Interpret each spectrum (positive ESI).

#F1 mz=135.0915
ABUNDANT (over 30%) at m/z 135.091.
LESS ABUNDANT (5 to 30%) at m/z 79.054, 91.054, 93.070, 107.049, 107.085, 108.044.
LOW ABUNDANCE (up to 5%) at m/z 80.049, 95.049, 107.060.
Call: Ion formula C8H11N2+; adduct and structure open. Retention time: 1.5 min.

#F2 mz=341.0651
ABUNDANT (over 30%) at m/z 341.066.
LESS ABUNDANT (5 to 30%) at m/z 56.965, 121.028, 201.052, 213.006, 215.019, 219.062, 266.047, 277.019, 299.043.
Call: Ion formula probably C13H18NaO7S+. A better scan would help confirm this. Retention time: 2.1 min.

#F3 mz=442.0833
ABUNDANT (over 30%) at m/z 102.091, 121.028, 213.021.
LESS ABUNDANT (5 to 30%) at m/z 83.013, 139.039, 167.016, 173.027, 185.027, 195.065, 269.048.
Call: Tentative formulas, best first: C15H24NO10S2+, score 0.61. Under C15H24NO10S2+: main product ions: 269.048 C12H13O5S+, 213.021 C9H9O4S+, 195.065 C10H11O4+, 185.027 C8H9O3S+, 173.027 C7H9O3S+, 167.016 C8H7O2S+, 139.039 C7H7O3+, 121.028 C7H5O2+, 83.013 C4H3O2+. Retention time: 2.2 min.

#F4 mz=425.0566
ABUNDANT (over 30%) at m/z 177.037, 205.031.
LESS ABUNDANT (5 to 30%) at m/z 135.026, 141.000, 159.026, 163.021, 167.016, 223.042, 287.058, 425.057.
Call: Tentative formulas, best first: C18H18ClN2O6S+, score 0.13. Retention time: 2.3 min.

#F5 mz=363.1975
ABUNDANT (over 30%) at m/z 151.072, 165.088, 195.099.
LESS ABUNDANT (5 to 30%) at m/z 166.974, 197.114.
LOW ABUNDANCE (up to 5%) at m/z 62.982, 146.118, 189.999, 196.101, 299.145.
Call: Unassigned. Retention time: 2.5 min.

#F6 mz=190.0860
ABUNDANT (over 30%) at m/z 120.081 [C8H10N+ (loss of C3H2O2)].
LESS ABUNDANT (5 to 30%) at m/z 162.091 [C10H12NO+ (loss of CO)], 167.977, 190.086 [C11H12NO2+ precursor].
LOW ABUNDANCE (up to 5%) at m/z 121.084, 139.982, 149.023.
Call: Ion formula probably C11H12NO2+. Confidence 0.81. Retention time: 2.8 min.
Possible structures (probability): N-acetylphenylalanine, CC(=O)NC(Cc1ccccc1)C(=O)O as [M+H-H2O]+ 0.11 | 4-benzyl-2-methyl-4H-1,3-oxazol-5-one, CC1=NC(Cc2ccccc2)C(=O)O1 as [M+H]+ 0.04 | something else 0.85

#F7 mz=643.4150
ABUNDANT (over 30%) at m/z 116.107 [C6H14NO+], 643.414 [C33H59N2O10+ precursor].
LESS ABUNDANT (5 to 30%) at m/z 84.081 [C5H10N+], 123.117 [C9H15+], 184.169 [C11H22NO+], 216.123 [C10H18NO4+], 246.133 [C11H20NO5+], 298.201 [C16H28NO4+], 328.211 [C17H30NO5+], 333.037.
Call: C33H59N2O10+; most likely C33H58N2O10 as [M+H]+. No structure assigned. Confidence 0.78. Retention time: 2.9 min.

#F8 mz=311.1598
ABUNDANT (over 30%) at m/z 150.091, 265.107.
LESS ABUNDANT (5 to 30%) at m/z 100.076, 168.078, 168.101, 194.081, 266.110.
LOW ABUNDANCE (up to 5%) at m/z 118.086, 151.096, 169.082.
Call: Tentative formulas, best first: C15H23N2O5+, score 0.58. The first would be C15H22N2O5 as [M+H]+. Under C15H23N2O5+: fragments: 265.107 C14H17O5+, 194.081 C10H12NO3+, 168.101 C9H14NO2+, 150.091 C9H12NO+, 100.076 C5H10NO+. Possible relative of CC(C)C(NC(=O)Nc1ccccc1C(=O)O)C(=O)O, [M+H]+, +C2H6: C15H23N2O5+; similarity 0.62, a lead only. Retention time: 3.5 min.

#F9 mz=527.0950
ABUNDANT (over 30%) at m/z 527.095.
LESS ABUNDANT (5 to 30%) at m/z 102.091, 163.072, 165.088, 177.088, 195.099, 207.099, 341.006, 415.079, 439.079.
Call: By mass alone: 102.091 C5H12NO+. Tentative formulas, best first: C15H24N2NaO17+, score 0.10. Retention time: 3.5 min.

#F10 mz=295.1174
ABUNDANT (over 30%) at m/z 72.081, 168.102, 196.096, 203.106 [C13H15O2+ (loss of C2H4O4)], 217.085 [C13H13O3+ (loss of C2H6O3)], 241.086 [C15H13O3+ (loss of 3 H2O)], 259.096 [C15H15O4+ (loss of 2 H2O)], 277.106 [C15H17O5+ (loss of H2O)], 295.117 [C15H19O6+ precursor].
LESS ABUNDANT (5 to 30%) at m/z 231.101 [C14H15O3+ (loss of CH2O2 + H2O)].
Call: Ion formula probably C15H19O6+. Confidence 0.89. Retention time: 3.7 min.

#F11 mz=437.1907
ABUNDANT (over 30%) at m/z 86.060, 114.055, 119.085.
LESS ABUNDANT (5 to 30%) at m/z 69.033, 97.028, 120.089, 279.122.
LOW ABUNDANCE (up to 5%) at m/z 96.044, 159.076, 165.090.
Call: Tentative formulas, best first: C21H29N2O8+, score 0.64. The first would be C21H28N2O8 as [M+H]+. Under C21H29N2O8+: main product ions: 279.122 C15H19O5+, 159.076 C6H11N2O3+, 119.085 C9H11+, 114.055 C5H8NO2+, 97.028 C5H5O2+, 86.060 C4H8NO+, 69.033 C4H5O+. Retention time: 4.0 min.

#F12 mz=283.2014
ABUNDANT (over 30%) at m/z 100.112 [C6H14N+ (loss of C9H13NO3)].
LESS ABUNDANT (5 to 30%) at m/z 86.096 [C5H12N+ (loss of C10H15NO3)], 128.107 [C7H14NO+ (loss of C8H13NO2)], 177.088.
LOW ABUNDANCE (up to 5%) at m/z 101.115, 156.102, 242.076, 283.201 [C15H27N2O3+ precursor].
Call: Ion formula probably C15H27N2O3+. This ion alone may not settle the call. Confidence 0.72. Retention time: 4.0 min.

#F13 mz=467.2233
ABUNDANT (over 30%) at m/z 165.088 [C8H14NaO2+], 195.099 [C9H16NaO3+], 435.198 [C21H32NaO8+ (loss of CH4O)].
LESS ABUNDANT (5 to 30%) at m/z 100.112, 177.088 [C9H14NaO2+], 241.140 [C11H22NaO4+], 283.169 [C19H23O2+ (loss of C3H13NaO7)], 436.201.
LOW ABUNDANCE (up to 5%) at m/z 151.073 [C7H12NaO2+], 265.158 [C19H21O+].
Call: C22H36NaO9+; most likely C22H36O9 as [M+Na]+. No structure assigned. A better scan would help confirm this. Confidence 0.76. Retention time: 4.2 min.

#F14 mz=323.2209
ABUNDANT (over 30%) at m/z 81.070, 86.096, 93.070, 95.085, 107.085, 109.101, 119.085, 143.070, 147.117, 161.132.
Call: By mass alone: 161.132 C12H17+, 147.117 C11H15+, 143.070 C7H11O3+, 119.085 C9H11+, 109.101 C8H13+, 107.085 C8H11+, 95.085 C7H11+, 93.070 C7H9+, 86.096 C5H12N+, 81.070 C6H9+. Retention time: 4.4 min.

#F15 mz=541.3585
ABUNDANT (over 30%) at m/z 86.096 [C5H12N+], 100.112 [C6H14N+], 184.133 [C10H18NO2+], 212.128 [C11H18NO3+], 332.682, 333.184, 438.295 [C23H40N3O5+ (loss of C4H9NO2)], 452.311 [C24H42N3O5+ (loss of C3H7NO2)].
LESS ABUNDANT (5 to 30%) at m/z 70.065 [C4H8N+], 325.212 [C17H29N2O4+].
Call: C27H49N4O7+; most likely C27H48N4O7 as [M+H]+. No structure assigned. Class: Carboxylic acids and derivatives. Confidence 0.96. Retention time: 4.6 min.

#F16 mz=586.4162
ABUNDANT (over 30%) at m/z 86.096 [C5H12N+], 100.112 [C6H14N+], 184.133 [C10H18NO2+], 199.133 [C11H19O3+], 212.128 [C11H18NO3+], 438.295 [C23H40N3O5+ (loss of C6H16N2O2)], 452.311 [C24H42N3O5+ (loss of C5H14N2O2)].
LESS ABUNDANT (5 to 30%) at m/z 70.065 [C4H8N+], 325.212 [C17H29N2O4+], 453.314.
Call: C29H56N5O7+; most likely C29H52N4O7 as [M+NH4]+. No structure assigned. Confidence 0.90. Retention time: 4.6 min.

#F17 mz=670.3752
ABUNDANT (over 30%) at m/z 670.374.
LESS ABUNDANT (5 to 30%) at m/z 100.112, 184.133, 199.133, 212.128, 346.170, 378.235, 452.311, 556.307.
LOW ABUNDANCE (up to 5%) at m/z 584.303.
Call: By mass alone: 100.112 C6H14N+. Retention time: 4.7 min.

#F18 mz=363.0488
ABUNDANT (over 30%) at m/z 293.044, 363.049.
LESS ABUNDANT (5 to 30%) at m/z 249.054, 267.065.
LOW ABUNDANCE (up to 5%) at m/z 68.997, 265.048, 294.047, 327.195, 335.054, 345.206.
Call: Tentative formulas, best first: C12H15N2O9S+, score 0.54; C20H11O7+, score 0.45. The first would be C12H14N2O9S as [M+H]+. Under C12H15N2O9S+: fragment formulas: 335.054 C11H15N2O8S+, 293.044 C9H13N2O7S+, 249.054 C8H13N2O5S+, 68.997 C3HO2+. Retention time: 4.8 min.

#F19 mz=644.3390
ABUNDANT (over 30%) at m/z 58.065 [C3H8N+], 86.096 [C5H12N+], 114.055 [C5H8NO2+], 307.105 [C12H20ClN2O5+], 418.171, 503.262 [C23H40ClN4O6+ (loss of C7H11NO2)], 531.257 [C24H40ClN4O7+ (loss of C6H11NO)], 644.342 [C30H51ClN5O8+ precursor].
LESS ABUNDANT (5 to 30%) at m/z 86.060 [C4H8NO+], 199.144 [C10H19N2O2+].
Call: Tentatively [b-MePro] destruxin E chlorohydrin, CCC(C)C1NC(=O)C2C(C)CCN2C(=O)C(CC(O)CCl)OC(=O)CCNC(=O)C(C)N(C)C(=O)C(C(C)C)N(C)C1=O or a related isomer (C30H50ClN5O8, [M+H]+). Class: Peptidomimetics. Confidence 0.52. Retention time: 4.8 min.
Possible structures for C30H50ClN5O8 [M+H]+ (probability): [b-MePro] destruxin E chlorohydrin, CCC(C)C1NC(=O)C2C(C)CCN2C(=O)C(CC(O)CCl)OC(=O)CCNC(=O)C(C)N(C)C(=O)C(C(C)C)N(C)C1=O 0.35 | something else 0.65

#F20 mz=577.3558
ABUNDANT (over 30%) at m/z 114.053 [C3H9NNaO2+], 365.204, 474.293 [C24H41N3NaO5+ (loss of C4H9NO2)], 577.359 [C28H50N4NaO7+ precursor].
LESS ABUNDANT (5 to 30%) at m/z 178.086 [C10H12NO2+], 252.120 [C11H19NNaO4+], 430.303 [C23H41N3NaO3+ (loss of C5H9NO4)], 437.275 [C22H37N4O5+ (loss of C6H13NaO2)], 465.269, 492.303 [C24H43N3NaO6+ (loss of C4H7NO)].
Call: C28H50N4NaO7+; most likely C28H50N4O7 as [M+Na]+. No structure assigned. Confidence 0.89. Retention time: 5.0 min.

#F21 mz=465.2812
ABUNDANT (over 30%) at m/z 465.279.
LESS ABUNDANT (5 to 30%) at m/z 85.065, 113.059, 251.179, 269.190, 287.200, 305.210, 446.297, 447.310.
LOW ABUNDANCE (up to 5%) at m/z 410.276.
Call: Ion formula probably C24H42NaO7+. The call may need more than this one scan. Retention time: 5.0 min.

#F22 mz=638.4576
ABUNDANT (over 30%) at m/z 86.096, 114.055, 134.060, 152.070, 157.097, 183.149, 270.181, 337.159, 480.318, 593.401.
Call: Precursor loses C2H7N to 593.401. By mass alone: 157.097 C7H13N2O2+, 152.070 C8H10NO2+, 114.055 C5H8NO2+, 86.096 C5H12N+. Retention time: 5.0 min.

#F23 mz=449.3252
ABUNDANT (over 30%) at m/z 85.065 [C5H9O+], 100.112, 113.060 [C6H9O2+], 253.195, 271.205 [C19H27O+ (loss of C8H18O4)], 413.305 [C27H41O3+ (loss of 2 H2O)], 431.316 [C27H43O4+ (loss of H2O)], 449.328 [C27H45O5+ precursor].
LESS ABUNDANT (5 to 30%) at m/z 269.190, 283.242 [C21H31+ (loss of C6H14O5)].
Call: Ion formula probably C27H45O5+. Confidence 0.63. Retention time: 5.2 min.

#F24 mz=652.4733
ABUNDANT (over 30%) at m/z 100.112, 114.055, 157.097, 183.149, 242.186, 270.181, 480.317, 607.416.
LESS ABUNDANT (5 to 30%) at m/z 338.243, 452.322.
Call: Precursor loses C2H7N to 607.416. By mass alone: 157.097 C7H13N2O2+, 114.055 C5H8NO2+, 100.112 C6H14N+. Retention time: 5.2 min.

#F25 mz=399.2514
ABUNDANT (over 30%) at m/z 135.117 [C10H15+], 161.132 [C12H17+], 199.111 [C14H15O+], 297.257 [C22H33+ (loss of C3H2O4)], 307.241 [C23H31+ (loss of C2H4O4)], 335.236 [C24H31O+ (loss of CH2O2 + H2O)], 339.989, 366.976, 381.241 [C25H33O3+ (loss of H2O)], 399.252 [C25H35O4+ precursor].
Call: Ion formula C25H35O4+; adduct and structure open. Confidence 1.00. Retention time: 5.5 min.

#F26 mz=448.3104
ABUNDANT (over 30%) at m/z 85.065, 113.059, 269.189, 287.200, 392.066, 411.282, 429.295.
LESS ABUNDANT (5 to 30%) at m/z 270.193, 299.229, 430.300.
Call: By mass alone: 113.059 C6H9O2+, 85.065 C5H9O+. Retention time: 5.6 min.

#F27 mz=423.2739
ABUNDANT (over 30%) at m/z 59.049 [C3H7O+], 81.070 [C6H9+], 95.085 [C7H11+], 123.117 [C9H15+], 382.154.
LESS ABUNDANT (5 to 30%) at m/z 67.054 [C5H7+], 107.085 [C8H11+], 109.101 [C8H13+], 121.101 [C9H13+], 135.117 [C10H15+].
Call: Ion formula probably C24H39O6+. The call may need more than this one scan. Confidence 0.65. Retention time: 6.2 min.

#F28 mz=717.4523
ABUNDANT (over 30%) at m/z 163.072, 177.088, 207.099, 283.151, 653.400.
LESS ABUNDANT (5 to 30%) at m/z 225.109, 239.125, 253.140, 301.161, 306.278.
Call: Unassigned. Retention time: 6.6 min.

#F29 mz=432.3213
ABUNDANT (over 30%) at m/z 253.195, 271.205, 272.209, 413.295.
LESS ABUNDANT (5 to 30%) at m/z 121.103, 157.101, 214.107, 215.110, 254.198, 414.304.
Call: By mass alone: 157.101 C12H13+. Retention time: 6.7 min.

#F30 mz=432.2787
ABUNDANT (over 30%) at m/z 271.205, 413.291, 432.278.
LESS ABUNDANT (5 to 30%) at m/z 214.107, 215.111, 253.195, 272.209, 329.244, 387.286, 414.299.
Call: Not annotated. Retention time: 6.7 min.

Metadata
Organism: Alternaria
Mass spectrometer: Q Exactive
Material: fungal culture extract
Method: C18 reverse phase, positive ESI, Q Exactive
Extract: ethyl acetate
Time: 3 weeks
Project: Chemical and Genetic Fungal Diversity
